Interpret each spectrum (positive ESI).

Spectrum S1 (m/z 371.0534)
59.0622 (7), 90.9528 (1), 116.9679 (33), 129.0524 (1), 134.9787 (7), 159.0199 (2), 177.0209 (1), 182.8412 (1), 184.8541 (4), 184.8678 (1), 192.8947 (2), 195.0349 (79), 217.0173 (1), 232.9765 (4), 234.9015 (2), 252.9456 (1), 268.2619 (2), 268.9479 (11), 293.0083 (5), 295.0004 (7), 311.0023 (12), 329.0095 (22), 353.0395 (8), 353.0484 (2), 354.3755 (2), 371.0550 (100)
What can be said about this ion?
Reads as metal adduct ion. This scan alone may not settle the call. Estimated probability 0.76. Eluted at 526 s.

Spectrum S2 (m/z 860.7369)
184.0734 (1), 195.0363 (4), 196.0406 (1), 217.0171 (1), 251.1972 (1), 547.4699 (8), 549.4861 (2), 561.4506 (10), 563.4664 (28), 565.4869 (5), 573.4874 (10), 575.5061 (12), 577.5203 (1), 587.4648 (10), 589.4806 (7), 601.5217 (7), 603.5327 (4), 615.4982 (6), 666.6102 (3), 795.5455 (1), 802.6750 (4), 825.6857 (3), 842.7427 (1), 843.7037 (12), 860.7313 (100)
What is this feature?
Best ion formula, uncertain: C53H98NO7+. Eluted at 546 s.
Assigned peaks: 860.7313: precursor; 843.7037: C53H95O7+; 802.6750: C50H90O7+•; 666.6102: C41H80NO5+; 615.4982: C39H67O5+; 603.5327: C39H71O4+; 601.5217: C39H69O4+; 589.4806: C37H65O5+; 587.4648: C37H63O5+; 575.5061: C37H67O4+; 573.4874: C37H65O4+; 565.4869: C35H65O5+; 563.4664: C35H63O5+; 561.4506: C35H61O5+; 549.4861: C35H65O4+; 547.4699: C35H63O4+

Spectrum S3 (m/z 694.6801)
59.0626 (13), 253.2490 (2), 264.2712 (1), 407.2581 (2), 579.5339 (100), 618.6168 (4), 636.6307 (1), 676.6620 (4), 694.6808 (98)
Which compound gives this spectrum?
Reads as inorganic or metal-containing ion. Estimated probability 0.80. Eluted at 522 s.

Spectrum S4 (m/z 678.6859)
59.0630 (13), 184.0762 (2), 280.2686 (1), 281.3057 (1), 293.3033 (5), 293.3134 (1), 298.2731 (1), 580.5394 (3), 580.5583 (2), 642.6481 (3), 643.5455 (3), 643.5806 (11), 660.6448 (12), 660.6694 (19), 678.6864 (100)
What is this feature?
Reads as inorganic or metal-containing ion. This scan alone may not settle the call. Estimated probability 0.78. Eluted at 534 s.

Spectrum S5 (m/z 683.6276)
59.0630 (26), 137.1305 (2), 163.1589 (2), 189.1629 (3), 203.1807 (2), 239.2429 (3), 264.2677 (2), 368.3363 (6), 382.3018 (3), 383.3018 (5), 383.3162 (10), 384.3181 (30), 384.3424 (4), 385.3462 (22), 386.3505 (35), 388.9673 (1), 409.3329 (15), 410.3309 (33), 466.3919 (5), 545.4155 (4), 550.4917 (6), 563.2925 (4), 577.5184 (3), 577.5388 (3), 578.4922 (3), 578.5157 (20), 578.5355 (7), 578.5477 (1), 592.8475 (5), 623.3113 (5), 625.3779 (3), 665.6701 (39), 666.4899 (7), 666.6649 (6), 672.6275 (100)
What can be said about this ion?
Ion formula C41H83N2O5+; adduct and structure open. This ion alone may not settle the call. Eluted at 537 s.

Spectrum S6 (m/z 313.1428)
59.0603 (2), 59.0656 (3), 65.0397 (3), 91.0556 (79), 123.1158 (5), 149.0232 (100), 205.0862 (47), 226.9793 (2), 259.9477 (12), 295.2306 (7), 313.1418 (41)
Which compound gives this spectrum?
[M+H]+ of C19H20O4; probably Benzyl butyl phthalate, CCCCOC(=O)c1ccccc1C(=O)OCc1ccccc1 or a near isomer. Class: Benzene and substituted derivatives. Estimated probability 0.80. Eluted at 521 s.
Possible structures for C19H20O4 [M+H]+ (probability): Benzyl butyl phthalate, CCCCOC(=O)c1ccccc1C(=O)OCc1ccccc1 0.44; other 0.56
Assigned peaks: 313.1418: precursor; 205.0862: C12H13O3+; 149.0232: C8H5O3+; 91.0556: C7H7+

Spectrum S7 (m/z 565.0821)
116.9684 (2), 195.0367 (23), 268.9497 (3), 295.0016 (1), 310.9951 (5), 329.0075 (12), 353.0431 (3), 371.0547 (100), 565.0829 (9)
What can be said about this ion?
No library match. Ranked ion formulas (unconfirmed): C27H22N2O8PS+ 0.12. Eluted at 523 s.

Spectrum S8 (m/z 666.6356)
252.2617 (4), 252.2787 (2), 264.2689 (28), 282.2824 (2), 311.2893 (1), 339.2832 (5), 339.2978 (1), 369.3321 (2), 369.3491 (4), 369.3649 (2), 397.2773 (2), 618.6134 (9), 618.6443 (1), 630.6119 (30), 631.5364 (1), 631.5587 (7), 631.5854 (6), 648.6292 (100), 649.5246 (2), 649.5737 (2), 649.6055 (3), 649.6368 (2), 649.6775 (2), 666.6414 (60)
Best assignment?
Probably Cer 42:1;O3, C42H83NO4, as [M+H]+. This scan alone may not settle the call. Estimated probability 0.75. Eluted at 527 s.
Assigned peaks: 666.6414: precursor; 648.6292: C42H82NO3+; 264.2689: C18H34N+

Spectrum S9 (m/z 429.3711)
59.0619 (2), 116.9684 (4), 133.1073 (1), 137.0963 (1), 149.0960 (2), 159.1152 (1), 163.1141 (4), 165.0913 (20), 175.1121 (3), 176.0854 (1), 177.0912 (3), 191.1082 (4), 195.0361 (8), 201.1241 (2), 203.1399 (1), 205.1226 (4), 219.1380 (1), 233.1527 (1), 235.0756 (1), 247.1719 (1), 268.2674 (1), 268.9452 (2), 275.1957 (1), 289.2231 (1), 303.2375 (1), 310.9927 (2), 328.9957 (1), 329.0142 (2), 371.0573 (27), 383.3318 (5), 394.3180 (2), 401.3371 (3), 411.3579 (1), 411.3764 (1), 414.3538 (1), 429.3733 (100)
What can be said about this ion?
Ion formula C29H49O2+; adduct and structure open. This scan alone may not settle the call. Eluted at 532 s.

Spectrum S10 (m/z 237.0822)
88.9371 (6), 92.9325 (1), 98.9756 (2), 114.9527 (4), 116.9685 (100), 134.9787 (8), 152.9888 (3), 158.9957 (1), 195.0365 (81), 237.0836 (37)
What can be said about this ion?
Likely calcium adduct ion: CaC8H21O3S+. Estimated probability 0.93. Eluted at 549 s.

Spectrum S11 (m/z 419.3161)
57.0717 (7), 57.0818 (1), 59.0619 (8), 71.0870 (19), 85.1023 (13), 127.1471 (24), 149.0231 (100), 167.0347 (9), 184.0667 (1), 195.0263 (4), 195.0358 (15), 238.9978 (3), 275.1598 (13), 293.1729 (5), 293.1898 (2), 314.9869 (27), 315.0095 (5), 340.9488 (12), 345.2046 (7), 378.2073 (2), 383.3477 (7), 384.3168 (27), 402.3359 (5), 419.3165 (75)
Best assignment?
C26H43O4+; most likely C26H42O4 as [M+H]+. No structure assigned. Estimated probability 0.83. Eluted at 532 s.
Possible structures for C26H42O4 [M+H]+ (probability): Diisononyl phthalate, CC(C)CCCCCCOC(=O)c1ccccc1C(=O)OCCCCCCC(C)C 0.12; Octyl decyl phthalate, CCCCCCCCCCOC(=O)c1ccccc1C(=O)OCCCCCCCC 0.05; CCCCC(C)CCCOC(=O)c1ccccc1C(=O)OCCCCCCC(C)C 0.04; CC(C)CCCCCCOC(=O)c1ccccc1C(=O)OCCC(C)CC(C)(C)C 0.03; bis(4,6-dimethylheptyl) benzene-1,2-dicarboxylate, CC(C)CC(C)CCCOC(=O)c1ccccc1C(=O)OCCCC(C)CC(C)C 0.03; other 0.73
Assigned peaks: 419.3165: precursor; 167.0347: C8H7O4+; 149.0231: C8H5O3+; 85.1023: C6H13+; 71.0870: C5H11+

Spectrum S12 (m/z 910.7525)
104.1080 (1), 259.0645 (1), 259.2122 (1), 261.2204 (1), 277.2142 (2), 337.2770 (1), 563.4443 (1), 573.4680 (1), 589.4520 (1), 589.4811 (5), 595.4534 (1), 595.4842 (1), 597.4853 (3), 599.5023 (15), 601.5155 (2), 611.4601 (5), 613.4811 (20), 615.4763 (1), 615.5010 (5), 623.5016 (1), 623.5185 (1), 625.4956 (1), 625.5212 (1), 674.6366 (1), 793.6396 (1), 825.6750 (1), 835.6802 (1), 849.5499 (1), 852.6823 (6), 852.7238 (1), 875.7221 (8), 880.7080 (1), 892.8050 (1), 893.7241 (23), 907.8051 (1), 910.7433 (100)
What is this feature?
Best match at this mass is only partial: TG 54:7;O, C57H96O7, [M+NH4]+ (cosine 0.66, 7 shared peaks). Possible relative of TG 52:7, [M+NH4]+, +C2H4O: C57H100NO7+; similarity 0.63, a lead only. No formula scored well. Neutral losses: H2O + NH3 to 875.7221. Eluted at 548 s.

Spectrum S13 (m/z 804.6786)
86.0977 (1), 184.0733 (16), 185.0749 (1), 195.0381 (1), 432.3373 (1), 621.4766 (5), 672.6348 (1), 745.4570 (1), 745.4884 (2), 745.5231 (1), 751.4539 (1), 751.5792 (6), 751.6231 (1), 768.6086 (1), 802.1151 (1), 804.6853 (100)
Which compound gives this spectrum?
C46H95NO7P+; most likely C46H94NO7P as [M+H]+. No structure assigned. This scan alone may not settle the call. Estimated probability 0.72. Eluted at 537 s.
Assigned peaks: 804.6853: precursor; 184.0733: C5H15NO4P+

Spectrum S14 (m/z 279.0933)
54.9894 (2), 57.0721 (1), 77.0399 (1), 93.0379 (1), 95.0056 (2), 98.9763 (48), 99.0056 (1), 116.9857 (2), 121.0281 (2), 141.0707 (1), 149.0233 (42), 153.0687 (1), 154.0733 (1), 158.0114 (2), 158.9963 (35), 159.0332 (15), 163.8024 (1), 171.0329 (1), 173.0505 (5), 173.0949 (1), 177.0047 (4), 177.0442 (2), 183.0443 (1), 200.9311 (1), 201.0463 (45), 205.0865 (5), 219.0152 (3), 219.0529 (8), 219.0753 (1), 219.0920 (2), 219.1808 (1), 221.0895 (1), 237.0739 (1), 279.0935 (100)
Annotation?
Ion formula C18H16OP+; adduct and structure open. Eluted at 526 s.

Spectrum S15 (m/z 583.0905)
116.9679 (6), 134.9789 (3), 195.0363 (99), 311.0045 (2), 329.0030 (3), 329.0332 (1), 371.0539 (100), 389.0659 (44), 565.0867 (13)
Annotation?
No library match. Ranked ion formulas (unconfirmed): C27H24N2O9PS+ 0.08. Eluted at 538 s.

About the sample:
Source: Homo sapiens
Sample metadata: method: positive mode QTOF; clinical group: healthy control; material: fasted plasma
Study: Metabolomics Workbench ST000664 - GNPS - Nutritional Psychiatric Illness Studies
